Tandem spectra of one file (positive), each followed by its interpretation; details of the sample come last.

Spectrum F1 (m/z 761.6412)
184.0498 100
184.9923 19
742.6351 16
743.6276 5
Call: A weak lead: SM 38:1;O2, C43H87N2O6P, [M+H]+. What was isolated is the M+2 isotope of that ion. Confidence 0.55. It comes off at 21.8 min.

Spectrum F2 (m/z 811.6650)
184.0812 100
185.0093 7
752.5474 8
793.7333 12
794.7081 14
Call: Best ion formula, uncertain: C47H92N2O6P+. A better scan would help confirm this. It comes off at 21.9 min.

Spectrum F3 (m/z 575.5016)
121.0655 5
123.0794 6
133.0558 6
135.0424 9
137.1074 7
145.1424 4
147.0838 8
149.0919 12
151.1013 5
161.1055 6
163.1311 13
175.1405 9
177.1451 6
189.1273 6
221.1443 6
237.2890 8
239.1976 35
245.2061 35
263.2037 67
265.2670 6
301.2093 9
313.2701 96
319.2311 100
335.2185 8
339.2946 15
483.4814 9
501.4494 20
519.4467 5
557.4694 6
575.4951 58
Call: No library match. Formula: undetermined. Small ions: 149.0919 C5H13N2O3+, 137.1074 C8H13N2+. It comes off at 22.2 min.

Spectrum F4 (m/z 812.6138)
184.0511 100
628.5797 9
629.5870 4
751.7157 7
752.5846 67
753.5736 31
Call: Best ion formula, uncertain: C46H87NO8P+. A better scan would help confirm this. Confidence 0.69. It comes off at 21.7 min.
Fragment ions: 629.5870 C42H77O3+

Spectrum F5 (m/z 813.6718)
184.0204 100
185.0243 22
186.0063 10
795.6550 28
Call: Best ion formula, uncertain: C47H92N2O6P+. What was isolated is the M+2 isotope of that ion. It comes off at 22.1 min.

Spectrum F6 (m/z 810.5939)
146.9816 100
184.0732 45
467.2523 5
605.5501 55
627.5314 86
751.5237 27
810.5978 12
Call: Best ion formula, uncertain: C44H86NNaO8P+. A better scan would help confirm this. Confidence 0.89. It comes off at 21.8 min.
Fragment ions: 810.5978 C44H86NNaO8P+ precursor; 751.5237 C41H77NaO8P+ loss of C3H9N; 467.2523 C23H41NaO6P+; 146.9816 C2H5NaO4P+

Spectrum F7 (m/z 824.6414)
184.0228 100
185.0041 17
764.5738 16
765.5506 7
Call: Best ion formula, uncertain: C48H89NO7P+. What was isolated is the M+2 isotope of that ion. It comes off at 21.5 min.

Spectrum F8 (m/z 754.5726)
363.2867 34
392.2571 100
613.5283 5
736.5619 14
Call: Best ion formula, uncertain: C43H81NO7P+. Class: Glycerophospholipids. A better scan would help confirm this. Confidence 0.83. It comes off at 22.2 min.
Fragment ions: 736.5619 C43H79NO6P+ loss of H2O

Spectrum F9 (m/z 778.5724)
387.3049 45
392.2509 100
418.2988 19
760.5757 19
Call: Best ion formula, uncertain: C45H81NO7P+. Class: Glycerophospholipids. A better scan would help confirm this. Confidence 0.90. It comes off at 21.8 min.
Fragment ions: 387.3049 C29H39+

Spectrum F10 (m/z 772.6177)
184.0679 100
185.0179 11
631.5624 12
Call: Best ion formula, uncertain: C44H87NO7P+. Some main peaks are unassigned, so the spectrum may be mixed. It comes off at 21.5 min.

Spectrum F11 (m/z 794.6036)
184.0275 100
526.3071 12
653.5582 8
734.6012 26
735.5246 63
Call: Best ion formula, uncertain: C46H85NO7P+. Class: Glycerophospholipids. A better scan would help confirm this. Confidence 0.87. It comes off at 21.4 min.
Fragment ions: 526.3071 C28H47O7P+•; 184.0275 C8H9O3P+•

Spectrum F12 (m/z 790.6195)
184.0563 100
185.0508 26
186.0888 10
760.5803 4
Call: Best ion formula, uncertain: C44H87NO8P+. What was isolated is the M+2 isotope of that ion. It comes off at 22.0 min.

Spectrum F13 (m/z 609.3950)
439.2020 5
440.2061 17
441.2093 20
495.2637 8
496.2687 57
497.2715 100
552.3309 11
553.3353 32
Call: Best ion formula, uncertain: C38H56O4P+. What was isolated is the M+2 isotope of that ion. It comes off at 21.0 min.

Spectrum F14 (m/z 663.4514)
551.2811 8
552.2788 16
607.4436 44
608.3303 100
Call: Ion formula C42H64O4P+; adduct and structure open. A better scan would help confirm this. Some main peaks are unassigned, so the spectrum may be mixed. It comes off at 21.4 min.

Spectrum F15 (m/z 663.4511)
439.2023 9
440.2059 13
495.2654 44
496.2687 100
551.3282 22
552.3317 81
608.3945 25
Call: Likely Tris(2,4-di-tert-butylphenyl)phosphate, CC(C)(C)c1ccc(OP(=O)(Oc2ccc(C(C)(C)C)cc2C(C)(C)C)Oc2ccc(C(C)(C)C)cc2C(C)(C)C)c(C(C)(C)C)c1 (C42H63O4P, [M+H]+). It comes off at 21.0 min.

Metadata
Organism or sample type: Homo sapiens
Preparation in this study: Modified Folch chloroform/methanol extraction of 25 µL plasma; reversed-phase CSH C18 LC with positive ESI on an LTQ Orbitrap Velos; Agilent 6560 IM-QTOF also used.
Extract: modified Folch chloroform/methanol
Material: plasma
Method: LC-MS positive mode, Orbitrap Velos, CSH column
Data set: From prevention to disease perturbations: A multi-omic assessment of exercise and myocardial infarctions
